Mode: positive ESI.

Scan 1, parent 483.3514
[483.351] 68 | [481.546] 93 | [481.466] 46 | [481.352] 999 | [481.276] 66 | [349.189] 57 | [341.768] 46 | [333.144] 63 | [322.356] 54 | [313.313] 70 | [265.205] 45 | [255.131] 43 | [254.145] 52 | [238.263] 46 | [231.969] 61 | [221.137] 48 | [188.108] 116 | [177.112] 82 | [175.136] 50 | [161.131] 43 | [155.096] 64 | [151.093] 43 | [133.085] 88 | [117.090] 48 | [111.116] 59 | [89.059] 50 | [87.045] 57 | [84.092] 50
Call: Ion formula probably C24H51O9+. The call may need more than this one scan. Much of the strong signal is not assigned to this ion. Retention 459 s.

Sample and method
Organism: Homo sapiens
Acquired on: maXis
Study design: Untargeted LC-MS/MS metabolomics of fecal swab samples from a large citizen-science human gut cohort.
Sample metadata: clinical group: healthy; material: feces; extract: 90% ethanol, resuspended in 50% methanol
Project: AmericanGut3K dataset
Accession: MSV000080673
